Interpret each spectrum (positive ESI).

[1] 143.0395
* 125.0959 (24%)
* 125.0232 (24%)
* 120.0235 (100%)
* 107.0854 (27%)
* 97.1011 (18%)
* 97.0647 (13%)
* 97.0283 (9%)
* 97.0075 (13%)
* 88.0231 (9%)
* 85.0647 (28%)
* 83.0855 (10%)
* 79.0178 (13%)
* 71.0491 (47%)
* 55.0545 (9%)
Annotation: Small ions: 97.0647 C6H9O+, 71.0491 C4H7O+. Observed at 69 s.

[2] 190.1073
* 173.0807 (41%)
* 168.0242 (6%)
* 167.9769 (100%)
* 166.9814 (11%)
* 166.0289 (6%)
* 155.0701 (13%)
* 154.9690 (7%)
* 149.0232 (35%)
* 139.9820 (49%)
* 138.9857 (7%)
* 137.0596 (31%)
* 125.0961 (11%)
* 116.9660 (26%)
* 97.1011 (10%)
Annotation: Ion C8H16NO4+, likely [M+NH4]+ of C8H12O4; structure open. Some main peaks are unassigned, so the spectrum may be mixed. Observed at 70 s.

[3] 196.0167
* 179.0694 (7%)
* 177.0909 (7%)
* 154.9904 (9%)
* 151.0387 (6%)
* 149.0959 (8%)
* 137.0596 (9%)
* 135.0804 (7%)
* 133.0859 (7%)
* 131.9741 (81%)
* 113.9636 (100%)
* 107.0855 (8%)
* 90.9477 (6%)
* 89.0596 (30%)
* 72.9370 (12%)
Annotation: Reads as iron adduct ion (FeC6H10N3O+). Confidence 0.73. Observed at 71 s.

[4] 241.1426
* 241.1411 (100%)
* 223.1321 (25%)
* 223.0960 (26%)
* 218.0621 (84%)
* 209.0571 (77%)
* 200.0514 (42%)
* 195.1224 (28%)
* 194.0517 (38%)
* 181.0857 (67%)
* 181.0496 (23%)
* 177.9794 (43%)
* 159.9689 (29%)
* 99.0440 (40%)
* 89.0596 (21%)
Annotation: Neutral losses: H2O to 223.1321. Small ions: 99.0440 C5H7O2+, 89.0596 C4H9O2+. Observed at 71 s.

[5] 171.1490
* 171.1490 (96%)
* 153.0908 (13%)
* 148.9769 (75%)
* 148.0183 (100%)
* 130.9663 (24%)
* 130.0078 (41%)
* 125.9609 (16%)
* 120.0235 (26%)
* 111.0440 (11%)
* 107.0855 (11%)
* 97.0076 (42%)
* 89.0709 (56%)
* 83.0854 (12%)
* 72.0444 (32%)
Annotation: The ion is C9H19N2O+. A better scan would help confirm this. Some main peaks are unassigned, so the spectrum may be mixed. Observed at 71 s.

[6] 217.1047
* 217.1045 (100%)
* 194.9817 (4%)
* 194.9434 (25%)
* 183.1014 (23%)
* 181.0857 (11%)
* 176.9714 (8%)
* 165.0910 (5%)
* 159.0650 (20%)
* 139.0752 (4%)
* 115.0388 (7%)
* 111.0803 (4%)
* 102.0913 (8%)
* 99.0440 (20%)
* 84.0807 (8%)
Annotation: Small ions: 159.0650 C7H11O4+, 84.0807 C5H10N+. Observed at 73 s.

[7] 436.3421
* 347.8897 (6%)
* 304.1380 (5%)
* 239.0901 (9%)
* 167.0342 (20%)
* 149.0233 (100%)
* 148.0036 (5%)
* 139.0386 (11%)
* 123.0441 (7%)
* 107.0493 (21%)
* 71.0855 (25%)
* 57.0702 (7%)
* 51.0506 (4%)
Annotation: Ion C26H46NO4+, likely [M+NH4]+ of C26H42O4; structure open. Likely class: Benzene and substituted derivatives. Confidence 0.89. Observed at 74 s.
Peak assignments: 57.0702 C4H9+; 71.0855 C5H11+; 107.0493 C7H7O+; 123.0441 C7H7O2+; 139.0386 C7H7O3+; 149.0233 C8H5O3+; 167.0342 C8H7O4+
Structure candidates for C26H42O4 [M+NH4]+, most likely first: 11% Dinonyl phthalate, CCCCCCCCCOC(=O)c1ccccc1C(=O)OCCCCCCCCC; 5% Octyl decyl phthalate, CCCCCCCCCCOC(=O)c1ccccc1C(=O)OCCCCCCCC; 4% 1-O-heptyl 2-O-undecyl benzene-1,2-dicarboxylate, CCCCCCCCCCCOC(=O)c1ccccc1C(=O)OCCCCCCC; 3% bis(2-ethylheptyl) benzene-1,2-dicarboxylate, CCCCCC(CC)COC(=O)c1ccccc1C(=O)OCC(CC)CCCCC; 77% something else

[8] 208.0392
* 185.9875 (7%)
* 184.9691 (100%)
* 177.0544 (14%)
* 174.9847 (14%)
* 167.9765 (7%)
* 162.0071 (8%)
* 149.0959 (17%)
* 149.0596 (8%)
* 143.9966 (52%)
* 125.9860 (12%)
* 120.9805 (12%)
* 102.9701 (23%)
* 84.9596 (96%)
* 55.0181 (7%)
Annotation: Small ions: 55.0181 C3H3O+. Observed at 75 s.

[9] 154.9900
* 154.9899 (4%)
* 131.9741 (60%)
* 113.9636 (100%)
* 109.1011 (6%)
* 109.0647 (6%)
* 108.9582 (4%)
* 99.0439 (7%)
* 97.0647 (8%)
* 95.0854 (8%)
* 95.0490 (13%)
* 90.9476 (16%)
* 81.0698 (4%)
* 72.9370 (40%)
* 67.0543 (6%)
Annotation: Reads as inorganic or metal-containing ion. Confidence 0.80. Observed at 76 s.

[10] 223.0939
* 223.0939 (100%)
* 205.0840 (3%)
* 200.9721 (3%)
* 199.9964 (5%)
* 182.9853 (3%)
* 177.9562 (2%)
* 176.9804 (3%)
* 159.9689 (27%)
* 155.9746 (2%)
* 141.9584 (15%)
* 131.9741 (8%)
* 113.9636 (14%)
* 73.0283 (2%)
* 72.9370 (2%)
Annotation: Tentative composition C10H16NaO4+. This ion alone may not settle the call. Observed at 76 s.

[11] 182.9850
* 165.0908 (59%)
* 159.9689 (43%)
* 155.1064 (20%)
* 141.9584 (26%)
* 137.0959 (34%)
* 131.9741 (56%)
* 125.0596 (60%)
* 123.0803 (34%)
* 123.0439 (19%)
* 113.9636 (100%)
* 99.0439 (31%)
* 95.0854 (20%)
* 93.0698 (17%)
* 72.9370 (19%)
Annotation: Reads as iron adduct ion (FeC5H7N2O2+). Confidence 0.93. Observed at 77 s.

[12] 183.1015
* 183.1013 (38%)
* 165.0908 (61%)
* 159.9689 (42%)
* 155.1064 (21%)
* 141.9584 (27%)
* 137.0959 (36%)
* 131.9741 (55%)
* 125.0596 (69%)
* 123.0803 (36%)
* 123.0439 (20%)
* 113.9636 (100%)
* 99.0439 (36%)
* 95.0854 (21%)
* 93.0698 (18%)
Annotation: Ion C10H15O3+, likely [M+H]+ of C10H14O3; structure open. Confidence 0.79. Observed at 77 s.
Peak assignments: 93.0698 C7H9+ (loss of C3H6O3); 95.0854 C7H11+ (loss of C3H4O3); 99.0439 C5H7O2+ (loss of C5H8O); 123.0439 C7H7O2+ (loss of C3H8O); 123.0803 C8H11O+ (loss of C2H4O2); 125.0596 C7H9O2+ (loss of C3H6O); 137.0959 C9H13O+ (loss of CH2O2); 155.1064 C9H15O2+ (loss of CO); 165.0908 C10H13O2+ (loss of H2O); 183.1013 C10H15O3+ precursor

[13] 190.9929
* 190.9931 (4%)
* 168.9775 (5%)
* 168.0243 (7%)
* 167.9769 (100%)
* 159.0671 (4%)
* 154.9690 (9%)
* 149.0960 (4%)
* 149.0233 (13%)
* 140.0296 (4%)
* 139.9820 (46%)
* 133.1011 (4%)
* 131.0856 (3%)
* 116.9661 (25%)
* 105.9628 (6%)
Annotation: Reads as inorganic or metal-containing ion. Confidence 0.80. Observed at 80 s.

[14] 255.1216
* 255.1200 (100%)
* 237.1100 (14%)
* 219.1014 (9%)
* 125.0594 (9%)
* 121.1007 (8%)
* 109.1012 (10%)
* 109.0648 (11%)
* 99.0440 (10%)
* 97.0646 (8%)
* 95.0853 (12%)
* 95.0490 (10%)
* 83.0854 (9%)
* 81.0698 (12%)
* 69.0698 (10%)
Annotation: Neutral losses: H2O to 237.1100, 2 H2O to 219.1014, C6H10O4 to 109.0648. Small ions: 125.0594 C7H9O2+, 121.1007 C9H13+, 109.1012 C8H13+, 109.0648 C7H9O+, 99.0440 C5H7O2+, 97.0646 C6H9O+, 95.0853 C7H11+, 95.0490 C6H7O+, 83.0854 C6H11+, 81.0698 C6H9+, 69.0698 C5H9+. Observed at 81 s.

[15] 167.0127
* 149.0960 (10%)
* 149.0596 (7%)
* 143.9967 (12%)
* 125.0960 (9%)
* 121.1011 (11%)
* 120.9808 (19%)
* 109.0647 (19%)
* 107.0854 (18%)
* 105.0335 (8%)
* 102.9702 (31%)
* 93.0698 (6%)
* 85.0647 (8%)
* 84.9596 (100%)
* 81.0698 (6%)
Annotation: Reads as calcium adduct ion (CaC5H7N2O2+). Confidence 0.54. Observed at 82 s.

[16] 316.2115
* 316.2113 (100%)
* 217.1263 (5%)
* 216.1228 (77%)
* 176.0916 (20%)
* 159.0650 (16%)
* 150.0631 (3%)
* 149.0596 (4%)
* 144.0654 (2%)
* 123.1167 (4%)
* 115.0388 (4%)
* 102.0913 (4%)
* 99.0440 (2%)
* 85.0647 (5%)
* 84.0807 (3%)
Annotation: [M+H]+ of C16H29NO5; best candidate, uncertain: COC(=O)CCC(=O)OCCN1C(C)(C)CC(O)CC1(C)C. Confidence 0.66. Observed at 83 s.
Peak assignments: 85.0647 C5H9O+; 102.0913 C5H12NO+; 115.0388 C5H7O3+; 123.1167 C9H15+ (loss of C7H15NO5); 149.0596 C9H9O2+ (loss of C7H21NO3); 159.0650 C7H11O4+ (loss of C9H19NO); 176.0916 C7H14NO4+ (loss of C9H16O); 216.1228 C10H18NO4+ (loss of C6H12O); 316.2113 C16H30NO5+ precursor
Structure candidates for C16H29NO5 [M+H]+, most likely first: 66% COC(=O)CCC(=O)OCCN1C(C)(C)CC(O)CC1(C)C; 6% C=C(CC(=O)OC)OOCCN1C(C)(C)CC(O)CC1(C)C; 3% COC(=O)CCC(=O)OCCN1C(C)(C)CCC(O)C1(C)C; 25% something else

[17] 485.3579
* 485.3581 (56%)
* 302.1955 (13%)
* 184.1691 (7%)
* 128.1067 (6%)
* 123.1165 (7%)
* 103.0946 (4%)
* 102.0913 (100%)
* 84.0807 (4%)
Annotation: Likely CC1(C)CC(OC(=O)CCC(=O)OC2CC(C)(C)N(CCO)C(C)(C)C2)CC(C)(C)N1CCO (C26H48N2O6, [M+H]+). Confidence 0.72. Observed at 84 s.
Peak assignments: 102.0913 C5H12NO+; 123.1165 C9H15+; 128.1067 C7H14NO+; 184.1691 C11H22NO+ (*C1CC(C)(C)N(CCO)C(C)(C)C1); 302.1955 C15H28NO5+ (*OC(=O)CCC(=O)OC1CC(C)(C)N(CCO)C(C)(C)C1); 485.3581 C26H49N2O6+ precursor
Structure candidates for C26H48N2O6 [M+H]+, most likely first: 72% CC1(C)CC(OC(=O)CCC(=O)OC2CC(C)(C)N(CCO)C(C)(C)C2)CC(C)(C)N1CCO; 4% CCON1C(C)(C)CC(OC(=O)CCC(=O)OC2CC(C)(C)N(OCC)C(C)(C)C2)CC1(C)C; 24% something else

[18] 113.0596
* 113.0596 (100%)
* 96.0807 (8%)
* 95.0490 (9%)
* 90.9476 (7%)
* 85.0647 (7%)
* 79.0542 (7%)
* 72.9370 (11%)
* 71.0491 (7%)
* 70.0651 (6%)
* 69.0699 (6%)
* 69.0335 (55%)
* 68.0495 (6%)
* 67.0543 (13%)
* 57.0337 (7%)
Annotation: Neutral losses: H2O to 95.0490, CO to 85.0647, C2H2O to 71.0491, CH2O2 to 67.0543. Small ions: 95.0490 C6H7O+, 85.0647 C5H9O+, 79.0542 C6H7+, 71.0491 C4H7O+, 69.0699 C5H9+, 69.0335 C4H5O+, 68.0495 C4H6N+, 67.0543 C5H7+, 57.0337 C3H5O+. Observed at 85 s.

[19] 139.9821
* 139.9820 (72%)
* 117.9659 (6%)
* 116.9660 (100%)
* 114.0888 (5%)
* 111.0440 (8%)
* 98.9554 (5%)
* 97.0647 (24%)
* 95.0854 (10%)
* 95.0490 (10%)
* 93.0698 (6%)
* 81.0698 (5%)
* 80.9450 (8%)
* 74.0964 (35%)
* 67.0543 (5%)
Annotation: Not annotated. Observed at 85 s.

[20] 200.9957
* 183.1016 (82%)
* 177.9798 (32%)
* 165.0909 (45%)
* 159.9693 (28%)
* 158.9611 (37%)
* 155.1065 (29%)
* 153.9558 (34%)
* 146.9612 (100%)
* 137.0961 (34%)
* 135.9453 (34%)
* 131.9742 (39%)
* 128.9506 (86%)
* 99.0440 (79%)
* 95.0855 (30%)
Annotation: Reads as inorganic or metal-containing ion. Confidence 0.80. Observed at 86 s.

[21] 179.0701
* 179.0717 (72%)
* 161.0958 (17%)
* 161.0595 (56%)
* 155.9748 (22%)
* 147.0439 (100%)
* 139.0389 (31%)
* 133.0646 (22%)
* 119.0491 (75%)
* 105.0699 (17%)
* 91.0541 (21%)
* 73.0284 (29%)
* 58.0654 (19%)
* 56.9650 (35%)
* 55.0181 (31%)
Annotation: Neutral losses: H2O to 161.0595, CH4O to 147.0439, CH2O2 to 133.0646, C2H4O2 to 119.0491. Small ions: 139.0389 C7H7O3+, 105.0699 C8H9+, 91.0541 C7H7+, 73.0284 C3H5O2+, 58.0654 C3H8N+, 55.0181 C3H3O+. Observed at 89 s.

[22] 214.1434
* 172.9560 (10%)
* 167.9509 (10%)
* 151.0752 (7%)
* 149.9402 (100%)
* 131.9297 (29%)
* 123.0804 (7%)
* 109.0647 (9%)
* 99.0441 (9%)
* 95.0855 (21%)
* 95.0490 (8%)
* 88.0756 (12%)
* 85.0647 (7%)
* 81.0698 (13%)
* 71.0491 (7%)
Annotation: Ion C11H20NO3+, likely [M+NH4]+ of C11H16O3; structure open. Some main peaks are unassigned, so the spectrum may be mixed. Observed at 89 s.

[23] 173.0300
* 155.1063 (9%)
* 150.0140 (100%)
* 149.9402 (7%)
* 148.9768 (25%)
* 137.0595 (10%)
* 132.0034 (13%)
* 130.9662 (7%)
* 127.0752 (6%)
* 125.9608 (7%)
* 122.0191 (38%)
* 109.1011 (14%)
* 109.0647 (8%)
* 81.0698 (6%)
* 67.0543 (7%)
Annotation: Unassigned. Observed at 90 s.

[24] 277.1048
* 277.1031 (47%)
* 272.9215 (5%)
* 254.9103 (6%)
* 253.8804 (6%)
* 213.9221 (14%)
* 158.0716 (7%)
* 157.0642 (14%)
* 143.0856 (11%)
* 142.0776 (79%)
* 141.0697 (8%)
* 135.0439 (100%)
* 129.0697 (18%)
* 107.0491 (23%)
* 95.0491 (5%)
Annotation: Tentative composition C13H18NaO5+. Confidence 0.56. Observed at 91 s.
Peak assignments: 95.0491 C6H7O+ (loss of C7H11NaO4); 107.0491 C7H7O+ (loss of C6H11NaO4); 129.0697 C10H9+ (loss of C3H9NaO5); 135.0439 C8H7O2+ (loss of C5H11NaO3); 141.0697 C11H9+ (loss of C2H9NaO5); 142.0776 C11H10+•; 143.0856 C11H11+ (loss of C2H7NaO5); 157.0642 C11H9O+ (loss of C2H9NaO4); 277.1031 C13H18NaO5+ precursor

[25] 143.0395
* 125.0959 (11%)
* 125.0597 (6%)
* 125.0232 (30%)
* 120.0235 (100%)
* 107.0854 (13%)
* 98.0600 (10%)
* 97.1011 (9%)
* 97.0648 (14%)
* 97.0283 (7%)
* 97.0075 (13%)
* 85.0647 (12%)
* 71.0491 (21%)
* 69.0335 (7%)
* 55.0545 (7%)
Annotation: Small ions: 98.0600 C5H8NO+, 97.0648 C6H9O+, 71.0491 C4H7O+, 69.0335 C4H5O+. Observed at 91 s.

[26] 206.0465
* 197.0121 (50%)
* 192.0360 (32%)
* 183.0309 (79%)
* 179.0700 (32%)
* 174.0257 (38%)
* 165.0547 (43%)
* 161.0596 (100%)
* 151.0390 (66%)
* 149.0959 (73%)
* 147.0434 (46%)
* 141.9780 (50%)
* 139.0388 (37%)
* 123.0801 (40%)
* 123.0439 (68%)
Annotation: Small ions: 139.0388 C7H7O3+, 123.0439 C7H7O2+. Observed at 91 s.

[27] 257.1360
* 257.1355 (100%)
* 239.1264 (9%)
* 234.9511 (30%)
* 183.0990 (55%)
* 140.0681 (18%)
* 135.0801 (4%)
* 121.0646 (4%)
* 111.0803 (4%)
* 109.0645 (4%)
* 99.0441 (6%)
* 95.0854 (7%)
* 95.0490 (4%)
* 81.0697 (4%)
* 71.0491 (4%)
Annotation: Neutral losses: H2O to 239.1264. Small ions: 95.0854 C7H11+, 81.0697 C6H9+, 71.0491 C4H7O+. Observed at 92 s.

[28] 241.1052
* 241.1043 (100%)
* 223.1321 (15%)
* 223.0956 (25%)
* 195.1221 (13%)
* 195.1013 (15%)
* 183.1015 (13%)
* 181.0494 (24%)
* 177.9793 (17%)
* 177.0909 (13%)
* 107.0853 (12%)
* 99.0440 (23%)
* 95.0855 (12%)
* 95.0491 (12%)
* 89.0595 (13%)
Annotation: Tentative composition C10H18NaO5+. Confidence 0.57. Observed at 92 s.
Peak assignments: 89.0595 C4H9O2+ (loss of C6H9NaO3); 95.0491 C6H7O+ (loss of C4H11NaO4); 95.0855 C7H11+ (loss of C3H7NaO5); 99.0440 C5H7O2+ (loss of C5H11NaO3); 107.0853 C8H11+ (loss of C2H7NaO5); 183.1015 C10H15O3+ (loss of H3NaO2); 241.1043 C10H18NaO5+ precursor

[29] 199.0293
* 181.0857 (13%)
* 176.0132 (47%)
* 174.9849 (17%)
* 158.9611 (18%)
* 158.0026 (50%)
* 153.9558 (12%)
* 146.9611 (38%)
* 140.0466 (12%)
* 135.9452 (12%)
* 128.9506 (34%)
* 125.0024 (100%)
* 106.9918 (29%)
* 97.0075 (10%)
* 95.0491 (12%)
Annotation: Not annotated. Observed at 93 s.

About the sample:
Mass spectrometer: Q Exactive
Method: C18 positive ESI Q Exactive Plus
Run type: blank
Title: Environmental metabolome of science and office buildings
Tags: built environment
Accession: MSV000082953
